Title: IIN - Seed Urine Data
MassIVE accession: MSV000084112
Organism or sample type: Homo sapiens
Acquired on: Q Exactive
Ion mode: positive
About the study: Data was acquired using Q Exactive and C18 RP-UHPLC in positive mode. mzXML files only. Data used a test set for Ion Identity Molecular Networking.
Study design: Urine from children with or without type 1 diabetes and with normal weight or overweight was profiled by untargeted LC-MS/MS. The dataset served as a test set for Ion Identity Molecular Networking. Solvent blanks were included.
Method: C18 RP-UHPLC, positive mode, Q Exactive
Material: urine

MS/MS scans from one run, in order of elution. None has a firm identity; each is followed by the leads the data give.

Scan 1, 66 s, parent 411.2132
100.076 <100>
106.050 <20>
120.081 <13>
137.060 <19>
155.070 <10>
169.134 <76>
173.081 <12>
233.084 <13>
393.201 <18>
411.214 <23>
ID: By mass alone: 173.081 C8H13O4+, 169.134 C9H17N2O+, 155.070 C8H11O3+, 137.060 C8H9O2+, 120.081 C8H10N+, 106.050 C3H8NO3+, 100.076 C5H10NO+. Ranked ion formulas (unconfirmed): C20H31N2O7+, score 0.45; C21H27N6O3+, score 0.16. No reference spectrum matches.

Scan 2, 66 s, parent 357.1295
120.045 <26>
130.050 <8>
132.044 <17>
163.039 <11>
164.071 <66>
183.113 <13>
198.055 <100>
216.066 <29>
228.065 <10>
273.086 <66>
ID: Reads as calcium adduct ion (CaC11H27NO9+). Confidence 0.52.

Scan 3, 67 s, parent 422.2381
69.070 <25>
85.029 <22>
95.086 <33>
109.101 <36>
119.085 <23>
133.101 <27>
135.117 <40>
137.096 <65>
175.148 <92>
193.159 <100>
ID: Likely formula C19H32O9 ([M+NH4]+, ion C19H36NO9+). Confidence 0.82.

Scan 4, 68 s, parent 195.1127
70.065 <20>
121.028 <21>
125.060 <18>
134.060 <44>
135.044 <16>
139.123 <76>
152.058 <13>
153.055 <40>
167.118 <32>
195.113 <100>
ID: Losses from the precursor: CO to 167.118. Likely formula C10H14N2O2 ([M+H]+, ion C10H15N2O2+). Confidence 0.74.

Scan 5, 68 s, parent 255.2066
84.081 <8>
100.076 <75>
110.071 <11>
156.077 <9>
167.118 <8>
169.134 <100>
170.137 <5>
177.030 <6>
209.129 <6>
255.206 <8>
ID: Tentative composition C14H27N2O2+. Confidence 0.77.

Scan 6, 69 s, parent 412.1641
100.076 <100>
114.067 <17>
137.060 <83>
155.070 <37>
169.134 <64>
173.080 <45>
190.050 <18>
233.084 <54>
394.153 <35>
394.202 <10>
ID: Losses from the precursor: H2O to 394.153. By mass alone: 169.134 C9H17N2O+, 155.070 C8H11O3+, 114.067 C4H8N3O+, 100.076 C5H10NO+. Ranked ion formulas (unconfirmed): C17H26N5O5S+, score 0.09. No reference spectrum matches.

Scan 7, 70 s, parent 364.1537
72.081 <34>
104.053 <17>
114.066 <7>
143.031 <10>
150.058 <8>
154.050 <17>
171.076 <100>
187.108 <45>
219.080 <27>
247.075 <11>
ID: [M+H]+ of C14H25N3O6S; a weak lead is Asp-Met-Val, CSCCC(NC(=O)C(N)CC(=O)O)C(=O)NC(C(=O)O)C(C)C or something close to it. Likely class: Carboxylic acids and derivatives. Confidence 0.50.
Candidates for C14H25N3O6S [M+H]+, with the chance of each: Asp-Met-Val, CSCCC(NC(=O)C(N)CC(=O)O)C(=O)NC(C(=O)O)C(C)C, p=0.15; something else, p=0.85

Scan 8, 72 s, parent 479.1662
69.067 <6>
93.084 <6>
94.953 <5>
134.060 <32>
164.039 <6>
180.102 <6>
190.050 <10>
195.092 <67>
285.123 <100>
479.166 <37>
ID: Tentative composition C22H27N2O10+. Confidence 0.66.
Candidates for C22H26N2O10 [M+H]+, with the chance of each: O=C(O)C1OC(OC(CC(O)C(O)CO)c2nccc3c2[nH]c2ccccc23)C(O)C(O)C1O (in silico), p=0.09; O=C(O)C1OC(OC(CC(O)c2nccc3c2[nH]c2ccccc23)C(O)CO)C(O)C(O)C1O (in silico), p=0.04; something else, p=0.87

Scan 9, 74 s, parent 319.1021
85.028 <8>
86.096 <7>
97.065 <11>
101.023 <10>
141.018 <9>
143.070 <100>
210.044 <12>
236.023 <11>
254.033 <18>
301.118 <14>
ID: Losses from the precursor: C6H8O6 to 143.070. Tentative composition C13H19O9+. Confidence 0.59.

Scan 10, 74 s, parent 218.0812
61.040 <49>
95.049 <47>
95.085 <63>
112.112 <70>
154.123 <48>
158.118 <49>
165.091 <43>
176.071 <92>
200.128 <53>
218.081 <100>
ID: Losses from the precursor: C2H2O to 176.071. Tentative composition C12H12NO3+.

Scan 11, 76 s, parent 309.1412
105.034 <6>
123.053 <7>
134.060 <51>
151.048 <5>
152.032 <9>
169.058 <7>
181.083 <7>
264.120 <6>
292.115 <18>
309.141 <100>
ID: Losses from the precursor: NH3 to 292.115, CH3NO to 264.120. Likely formula C13H22N2O5 ([M+Na]+, ion C13H22N2NaO5+). Likely class: Carboxylic acids and derivatives. Confidence 0.78.

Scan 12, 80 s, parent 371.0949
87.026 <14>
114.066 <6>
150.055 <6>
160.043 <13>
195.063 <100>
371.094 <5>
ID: Losses from the precursor: C6H8O6 to 195.063. Tentative composition C14H20NaO10+. This ion alone may not settle the call. Confidence 0.67.

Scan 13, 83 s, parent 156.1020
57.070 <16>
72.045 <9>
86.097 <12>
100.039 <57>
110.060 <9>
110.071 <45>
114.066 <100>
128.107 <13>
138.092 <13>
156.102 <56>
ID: Losses from the precursor: H2O to 138.092, CO to 128.107, C4H8 to 100.039. The ion is C8H14NO2+.

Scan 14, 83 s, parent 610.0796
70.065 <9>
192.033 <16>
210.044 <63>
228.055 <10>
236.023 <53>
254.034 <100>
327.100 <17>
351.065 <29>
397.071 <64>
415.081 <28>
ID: By mass alone: 70.065 C4H8N+. No formula scored well. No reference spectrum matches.

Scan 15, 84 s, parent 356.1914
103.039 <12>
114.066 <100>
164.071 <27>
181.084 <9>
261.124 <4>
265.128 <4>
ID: The ion is C14H30NO9+. A better scan would help confirm this.

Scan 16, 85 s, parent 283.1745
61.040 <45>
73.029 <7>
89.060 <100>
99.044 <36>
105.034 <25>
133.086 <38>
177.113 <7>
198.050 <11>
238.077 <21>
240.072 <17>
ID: Likely Hexaethylene glycol, OCCOCCOCCOCCOCCOCCO or a close isomer (C12H26O7, [M+H]+). Confidence 0.76.
Candidates for C12H26O7 [M+H]+, with the chance of each: Hexaethylene glycol, OCCOCCOCCOCCOCCOCCO, p=0.49; something else, p=0.51

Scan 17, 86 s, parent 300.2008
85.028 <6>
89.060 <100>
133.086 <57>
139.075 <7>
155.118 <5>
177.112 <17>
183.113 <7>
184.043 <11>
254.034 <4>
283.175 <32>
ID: Losses from the precursor: NH3 to 283.175. [M+NH4]+ of C12H26O7, probably Hexaethylene glycol, OCCOCCOCCOCCOCCOCCO. Likely class: Organooxygen compounds. Confidence 0.75.
Candidates for C12H26O7 [M+NH4]+, with the chance of each: Hexaethylene glycol, OCCOCCOCCOCCOCCOCCO, p=0.75; something else, p=0.25

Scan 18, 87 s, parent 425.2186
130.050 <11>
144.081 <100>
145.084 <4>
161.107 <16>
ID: By mass alone: 161.107 C10H13N2+, 144.081 C10H10N+, 130.050 C5H8NO3+. Ranked ion formulas (unconfirmed): C23H29N4O4+, score 0.46. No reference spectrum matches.

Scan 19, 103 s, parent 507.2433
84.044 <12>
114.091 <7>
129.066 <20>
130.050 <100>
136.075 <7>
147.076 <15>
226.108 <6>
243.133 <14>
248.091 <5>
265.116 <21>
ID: Tentative composition C22H36N4NaO8+. A better scan would help confirm this. Confidence 0.75.

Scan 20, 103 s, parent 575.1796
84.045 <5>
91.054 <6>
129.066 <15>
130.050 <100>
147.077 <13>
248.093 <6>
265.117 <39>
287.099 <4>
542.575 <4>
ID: By mass alone: 147.077 C5H11N2O3+, 130.050 C5H8NO3+, 129.066 C5H9N2O2+, 91.054 C7H7+. No formula scored well. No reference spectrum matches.

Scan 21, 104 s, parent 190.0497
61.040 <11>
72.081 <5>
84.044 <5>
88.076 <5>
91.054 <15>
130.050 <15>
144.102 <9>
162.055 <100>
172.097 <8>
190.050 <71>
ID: Losses from the precursor: CO to 162.055. Likely formula C10H7NO3 ([M+H]+, ion C10H8NO3+). Confidence 0.86.
Candidates for C10H7NO3 [M+H]+, with the chance of each: Kynurenic acid, O=C(O)c1cc(=O)c2ccccc2[nH]1, p=0.36; 8-hydroxy-2-quinolinecarboxylic acid, O=C(O)c1ccc2cccc(O)c2n1, p=0.04; something else, p=0.60

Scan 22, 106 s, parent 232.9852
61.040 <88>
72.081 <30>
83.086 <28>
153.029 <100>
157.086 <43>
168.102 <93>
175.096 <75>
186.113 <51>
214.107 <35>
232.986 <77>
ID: Losses from the precursor: SO3 to 153.029. No formula scored well. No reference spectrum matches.

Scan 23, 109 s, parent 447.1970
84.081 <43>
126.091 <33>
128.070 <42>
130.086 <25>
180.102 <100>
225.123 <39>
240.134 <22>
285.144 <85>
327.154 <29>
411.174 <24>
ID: Losses from the precursor: C6H10O5 to 285.144. Tentative composition C19H31N2O10+. This ion alone may not settle the call. Confidence 0.52.

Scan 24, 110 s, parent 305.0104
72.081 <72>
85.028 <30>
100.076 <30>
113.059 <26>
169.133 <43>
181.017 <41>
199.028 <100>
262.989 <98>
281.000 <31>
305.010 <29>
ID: By mass alone: 100.076 C5H10NO+, 85.028 C4H5O2+, 72.081 C4H10N+. Ranked ion formulas (unconfirmed): C9H10ClN4O4S+, score 0.40. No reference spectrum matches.

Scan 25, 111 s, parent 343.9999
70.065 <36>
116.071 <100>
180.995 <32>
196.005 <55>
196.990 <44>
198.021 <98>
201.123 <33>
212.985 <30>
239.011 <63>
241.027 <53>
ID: Reads as iron adduct ion (FeC18H10NO3+). Confidence 0.60.

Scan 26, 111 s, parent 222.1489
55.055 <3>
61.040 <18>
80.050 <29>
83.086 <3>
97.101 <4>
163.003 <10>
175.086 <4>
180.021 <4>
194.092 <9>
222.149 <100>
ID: [M]+ of C13H20NO2, probably 8-pyridin-1-ium-1-yloctanoic acid, O=C(O)CCCCCCC[n+]1ccccc1.

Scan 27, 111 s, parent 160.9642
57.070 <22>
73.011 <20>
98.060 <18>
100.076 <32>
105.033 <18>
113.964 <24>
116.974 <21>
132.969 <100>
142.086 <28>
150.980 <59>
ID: Losses from the precursor: CO to 132.969, CO2 to 116.974. No formula scored well. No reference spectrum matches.

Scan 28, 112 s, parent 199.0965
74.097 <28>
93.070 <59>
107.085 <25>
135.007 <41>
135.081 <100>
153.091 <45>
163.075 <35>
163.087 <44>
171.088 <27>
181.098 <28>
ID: Losses from the precursor: 2 H2O to 163.075, CH2O2 to 153.091, CH2O2 + H2O to 135.081. By mass alone: 135.081 C9H11O+, 107.085 C8H11+, 93.070 C7H9+. No formula scored well. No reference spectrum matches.

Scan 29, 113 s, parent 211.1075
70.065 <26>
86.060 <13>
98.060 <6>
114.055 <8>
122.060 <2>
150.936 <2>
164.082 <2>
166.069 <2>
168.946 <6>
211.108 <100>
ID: [M+H]+ of C10H14N2O3; a weak lead is Cyclic-Pro-hyp, O=C1C2CC(O)CN2C(=O)C2CCCN12 or something close to it. Likely class: Carboxylic acids and derivatives. Confidence 0.60.
Candidates for C10H14N2O3 [M+H]+, with the chance of each: Cyclic-Pro-hyp, O=C1C2CC(O)CN2C(=O)C2CCCN12, p=0.60; something else, p=0.40

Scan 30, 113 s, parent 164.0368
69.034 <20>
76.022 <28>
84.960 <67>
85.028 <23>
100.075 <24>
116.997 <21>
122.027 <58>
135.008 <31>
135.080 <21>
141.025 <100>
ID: Losses from the precursor: C2H2O to 122.027. Likely formula C5H9NO3S ([M+H]+, ion C5H10NO3S+).
